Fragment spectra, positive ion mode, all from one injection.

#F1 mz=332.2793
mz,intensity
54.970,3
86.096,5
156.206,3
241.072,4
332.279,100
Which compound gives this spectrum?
C18H38NO4+; most likely C18H37NO4 as [M+H]+. No structure assigned. It comes off at 2.5 min.

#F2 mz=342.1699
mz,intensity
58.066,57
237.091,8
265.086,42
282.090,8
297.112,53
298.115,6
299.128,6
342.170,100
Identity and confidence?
Composition C20H24NO4+; not identified further. Class: Aporphines. It comes off at 2.6 min.
Possible structures for C20H23NO4 [M+H]+ (probability): Magnoflorine, COc1cc2c3c(c1[O-])-c1c(ccc(OC)c1O)CC3[N+](C)(C)CC2: 0.30; something else: 0.70
Peak formulas, by exact mass: 58.066 C3H8N+; 237.091 C16H13O2+; 265.086 C17H13O3+; 297.112 C18H17O4+; 299.128 C18H19O4+; 342.170 precursor

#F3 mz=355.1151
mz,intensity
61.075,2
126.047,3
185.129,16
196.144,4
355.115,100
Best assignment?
Composition C18H20NaO6+; not identified further. This ion alone may not settle the call. It comes off at 2.7 min.

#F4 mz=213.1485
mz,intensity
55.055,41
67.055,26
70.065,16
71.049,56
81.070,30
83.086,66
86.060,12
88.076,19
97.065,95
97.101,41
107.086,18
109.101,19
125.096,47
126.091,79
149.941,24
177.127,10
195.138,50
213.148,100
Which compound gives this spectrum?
Neutral losses: H2O to 195.138, 2 H2O to 177.127. Fragments with one fitting formula: 125.096 C8H13O+, 109.101 C8H13+, 107.086 C8H11+, 97.101 C7H13+, 97.065 C6H9O+, 83.086 C6H11+, 81.070 C6H9+, 71.049 C4H7O+, 67.055 C5H7+, 55.055 C4H7+. It comes off at 2.7 min.

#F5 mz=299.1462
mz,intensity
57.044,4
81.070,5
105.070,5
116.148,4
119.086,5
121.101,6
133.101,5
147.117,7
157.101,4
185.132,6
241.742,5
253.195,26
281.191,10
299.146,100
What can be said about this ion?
Fragments with one fitting formula: 147.117 C11H15+, 133.101 C10H13+, 121.101 C9H13+, 119.086 C9H11+, 105.070 C8H9+, 81.070 C6H9+, 57.044 C2H5N2+. It comes off at 3.0 min.

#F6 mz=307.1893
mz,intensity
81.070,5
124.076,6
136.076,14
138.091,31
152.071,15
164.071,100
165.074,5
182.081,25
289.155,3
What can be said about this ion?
Candidate ion formulas, none certain: C13H28ClN4O2+ 0.09. It comes off at 3.0 min.

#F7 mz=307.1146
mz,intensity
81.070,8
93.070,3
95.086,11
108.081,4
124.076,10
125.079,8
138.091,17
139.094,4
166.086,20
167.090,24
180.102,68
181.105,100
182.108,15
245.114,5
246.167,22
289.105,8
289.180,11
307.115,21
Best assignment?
C14H20NaO6+; most likely C14H20O6 as [M+Na]+. No structure assigned. It comes off at 3.2 min.

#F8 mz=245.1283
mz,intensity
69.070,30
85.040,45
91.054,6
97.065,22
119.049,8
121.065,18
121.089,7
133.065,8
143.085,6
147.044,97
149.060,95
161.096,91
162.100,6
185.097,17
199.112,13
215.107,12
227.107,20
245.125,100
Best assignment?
Candidate ion formulas, none certain: C14H17N2O2+ 0.72. Assuming C14H17N2O2+: main product ions: 185.097 C13H13O+, 161.096 C11H13O+, 149.060 C9H9O2+, 147.044 C9H7O2+, 143.085 C11H11+, 133.065 C9H9O+, 121.065 C8H9O+, 119.049 C8H7O+, 97.065 C6H9O+, 91.054 C7H7+, 85.040 C3H5N2O+, 69.070 C5H9+. It comes off at 3.4 min.

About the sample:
Sample origin: Rattus norvegicus
MS platform: Q Exactive
Preparation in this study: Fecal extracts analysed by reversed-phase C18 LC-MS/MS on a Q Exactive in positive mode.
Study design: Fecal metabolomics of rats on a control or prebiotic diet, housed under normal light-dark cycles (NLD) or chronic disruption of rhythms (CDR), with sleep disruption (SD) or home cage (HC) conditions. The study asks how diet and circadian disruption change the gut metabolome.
Material: feces
Setting: normal light-dark cycle
Treatment: control diet
Title: ONR Primary - Rat - fecal
Keywords: ONR, Stool, metabolomics, sleep, GNPS
